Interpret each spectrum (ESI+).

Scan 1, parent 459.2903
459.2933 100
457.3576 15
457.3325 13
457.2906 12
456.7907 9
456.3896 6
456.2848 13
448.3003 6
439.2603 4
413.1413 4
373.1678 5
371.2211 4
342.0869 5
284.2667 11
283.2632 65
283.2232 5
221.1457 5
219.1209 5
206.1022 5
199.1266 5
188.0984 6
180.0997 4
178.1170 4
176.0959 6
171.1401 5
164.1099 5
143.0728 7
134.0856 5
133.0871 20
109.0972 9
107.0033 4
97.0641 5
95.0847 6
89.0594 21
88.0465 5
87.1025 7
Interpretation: Small ions: 95.0847 C7H11+, 89.0594 C4H9O2+. Commonly read as 89.0594 (polyethylene glycol unit), though other structures fit. RT 7.5 min.

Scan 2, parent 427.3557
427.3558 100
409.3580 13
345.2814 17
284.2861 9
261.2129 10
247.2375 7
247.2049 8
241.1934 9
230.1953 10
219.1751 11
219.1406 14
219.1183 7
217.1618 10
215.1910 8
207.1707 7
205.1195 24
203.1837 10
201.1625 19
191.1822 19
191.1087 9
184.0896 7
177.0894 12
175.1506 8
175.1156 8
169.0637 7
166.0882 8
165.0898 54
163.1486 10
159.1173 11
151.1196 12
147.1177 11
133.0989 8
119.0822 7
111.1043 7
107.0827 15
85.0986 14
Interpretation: Ion formula probably C29H47O2+. RT 7.5 min.

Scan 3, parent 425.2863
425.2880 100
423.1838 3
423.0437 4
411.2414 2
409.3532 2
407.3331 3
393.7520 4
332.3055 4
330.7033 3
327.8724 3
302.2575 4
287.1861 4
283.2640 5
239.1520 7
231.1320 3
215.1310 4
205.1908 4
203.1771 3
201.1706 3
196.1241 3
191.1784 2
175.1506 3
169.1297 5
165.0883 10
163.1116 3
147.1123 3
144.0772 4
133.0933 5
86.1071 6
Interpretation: Ion formula probably C22H42NaO6+. A better scan would help confirm this. RT 7.6 min.

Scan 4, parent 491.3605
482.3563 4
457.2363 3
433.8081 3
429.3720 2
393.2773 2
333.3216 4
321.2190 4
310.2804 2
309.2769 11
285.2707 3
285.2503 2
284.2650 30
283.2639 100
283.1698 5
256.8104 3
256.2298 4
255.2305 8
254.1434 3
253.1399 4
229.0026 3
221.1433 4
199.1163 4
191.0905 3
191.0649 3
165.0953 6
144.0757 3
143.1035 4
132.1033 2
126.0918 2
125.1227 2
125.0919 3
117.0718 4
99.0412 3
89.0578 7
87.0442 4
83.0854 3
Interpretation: Ion formula probably C26H51O8+. A better scan would help confirm this. RT 7.6 min.
Possible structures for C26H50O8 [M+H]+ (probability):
- 10% CCCCCCCCCCCCCCCC(=O)OCCOCCOCCOCCOCC(=O)O
- 90% something else

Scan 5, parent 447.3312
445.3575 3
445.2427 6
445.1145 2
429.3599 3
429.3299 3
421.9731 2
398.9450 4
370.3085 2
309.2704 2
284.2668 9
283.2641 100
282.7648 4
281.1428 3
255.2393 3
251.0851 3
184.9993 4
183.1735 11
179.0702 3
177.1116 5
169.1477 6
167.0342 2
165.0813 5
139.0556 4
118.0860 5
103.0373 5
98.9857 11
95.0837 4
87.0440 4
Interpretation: Fragment formulas: 283.2641 C18H35O2+, 183.1735 C12H23O+. Ion formula probably C24H47O7+. RT 7.6 min.

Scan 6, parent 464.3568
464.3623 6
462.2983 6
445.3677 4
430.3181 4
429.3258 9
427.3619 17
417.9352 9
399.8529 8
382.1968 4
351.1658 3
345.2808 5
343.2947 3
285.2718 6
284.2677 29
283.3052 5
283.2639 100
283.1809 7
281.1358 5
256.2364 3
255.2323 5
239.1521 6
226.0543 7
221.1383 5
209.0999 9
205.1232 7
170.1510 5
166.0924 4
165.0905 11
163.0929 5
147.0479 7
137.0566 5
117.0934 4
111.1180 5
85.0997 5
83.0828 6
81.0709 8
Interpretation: Main product ions: 283.2639 C18H35O2+, 255.2323 C16H31O2+, 205.1232 C13H17O2+, 165.0905 C10H13O2+. Ion formula probably C24H50NO7+. RT 7.6 min.

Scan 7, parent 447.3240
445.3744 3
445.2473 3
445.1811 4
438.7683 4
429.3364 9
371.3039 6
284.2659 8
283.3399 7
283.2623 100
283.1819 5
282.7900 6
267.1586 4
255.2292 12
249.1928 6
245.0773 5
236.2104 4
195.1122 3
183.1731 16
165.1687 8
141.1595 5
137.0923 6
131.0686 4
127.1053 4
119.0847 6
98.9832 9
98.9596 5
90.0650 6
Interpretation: Ion formula probably C29H44NaO2+. This ion alone may not settle the call. RT 7.6 min.

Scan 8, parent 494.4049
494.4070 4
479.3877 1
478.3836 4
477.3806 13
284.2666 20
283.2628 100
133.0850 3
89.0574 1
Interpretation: Ion formula C26H56NO7+; adduct and structure open. Some main peaks are unassigned, so the spectrum may be mixed. RT 7.7 min.

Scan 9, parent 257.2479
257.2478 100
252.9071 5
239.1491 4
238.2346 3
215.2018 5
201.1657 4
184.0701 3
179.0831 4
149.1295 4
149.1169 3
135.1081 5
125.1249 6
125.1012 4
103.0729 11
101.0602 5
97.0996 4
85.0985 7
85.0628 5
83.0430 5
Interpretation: Likely formula C16H32O2 ([M+H]+, ion C16H33O2+). RT 7.7 min.

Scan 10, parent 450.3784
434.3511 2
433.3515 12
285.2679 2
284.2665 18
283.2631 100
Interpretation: Ion formula C24H52NO6+; adduct and structure open. Some main peaks are unassigned, so the spectrum may be mixed. RT 7.7 min.

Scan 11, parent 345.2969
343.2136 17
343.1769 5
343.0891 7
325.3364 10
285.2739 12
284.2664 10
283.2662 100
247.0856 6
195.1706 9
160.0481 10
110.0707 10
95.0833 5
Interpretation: Precursor loses C2H4O2 to 285.2739. Small ions: 110.0707 C5H8N3+. RT 7.8 min.

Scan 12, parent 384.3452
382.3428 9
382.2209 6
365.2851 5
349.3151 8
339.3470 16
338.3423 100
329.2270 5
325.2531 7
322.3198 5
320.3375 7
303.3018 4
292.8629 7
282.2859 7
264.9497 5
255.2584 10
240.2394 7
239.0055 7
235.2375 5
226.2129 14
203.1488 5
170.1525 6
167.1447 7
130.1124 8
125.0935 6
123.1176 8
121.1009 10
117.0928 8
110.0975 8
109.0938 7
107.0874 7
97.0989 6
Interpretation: Peaks explained: 338.3423 C22H44NO+, 170.1525 C10H20NO+, 123.1176 C9H15+, 121.1009 C9H13+. Ion formula probably C23H46NO3+. RT 7.8 min.

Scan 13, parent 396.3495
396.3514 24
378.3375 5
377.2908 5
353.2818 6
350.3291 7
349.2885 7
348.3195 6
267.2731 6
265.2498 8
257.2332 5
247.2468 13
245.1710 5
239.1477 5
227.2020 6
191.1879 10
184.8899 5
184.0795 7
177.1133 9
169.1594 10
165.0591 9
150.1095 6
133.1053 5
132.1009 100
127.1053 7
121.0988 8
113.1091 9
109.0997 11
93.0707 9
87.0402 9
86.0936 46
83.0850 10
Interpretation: Fragments: 169.1594 C11H21O+, 132.1009 C6H14NO2+, 93.0707 C7H9+, 83.0850 C6H11+. A weak lead: FA 18:1 amide of leucine, C24H45NO3, [M+H]+. RT 7.8 min.

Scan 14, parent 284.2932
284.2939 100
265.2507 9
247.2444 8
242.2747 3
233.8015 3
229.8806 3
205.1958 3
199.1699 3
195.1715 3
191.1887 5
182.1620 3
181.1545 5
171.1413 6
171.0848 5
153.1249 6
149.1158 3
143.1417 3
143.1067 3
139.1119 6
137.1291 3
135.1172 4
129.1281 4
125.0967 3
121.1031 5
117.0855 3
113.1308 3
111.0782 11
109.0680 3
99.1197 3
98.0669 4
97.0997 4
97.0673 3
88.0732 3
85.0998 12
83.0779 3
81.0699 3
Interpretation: Ion formula C18H38NO+; adduct and structure open. A better scan would help confirm this. RT 7.8 min.

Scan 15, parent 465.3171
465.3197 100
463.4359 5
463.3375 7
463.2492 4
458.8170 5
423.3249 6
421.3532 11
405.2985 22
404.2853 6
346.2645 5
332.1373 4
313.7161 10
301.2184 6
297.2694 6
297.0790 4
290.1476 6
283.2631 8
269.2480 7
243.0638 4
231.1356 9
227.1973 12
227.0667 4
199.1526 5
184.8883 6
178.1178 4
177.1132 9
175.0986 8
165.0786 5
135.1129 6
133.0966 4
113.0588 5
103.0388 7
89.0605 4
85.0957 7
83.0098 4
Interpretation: Ion formula probably C25H46NaO6+. A better scan would help confirm this. RT 7.8 min.

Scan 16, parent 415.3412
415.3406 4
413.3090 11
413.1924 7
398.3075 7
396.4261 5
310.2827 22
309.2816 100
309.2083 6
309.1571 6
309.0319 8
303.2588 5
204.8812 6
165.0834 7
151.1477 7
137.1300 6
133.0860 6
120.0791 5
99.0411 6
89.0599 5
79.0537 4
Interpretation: Assigned ions: 151.1477 C11H19+, 79.0537 C6H7+. Ion formula probably C24H47O5+. RT 7.8 min.

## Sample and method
Organism or sample type: Homo sapiens
Acquired on: maXis
Study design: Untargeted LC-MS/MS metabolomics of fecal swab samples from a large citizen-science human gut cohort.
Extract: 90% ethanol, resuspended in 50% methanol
Material: feces
Study: AmericanGut3K dataset
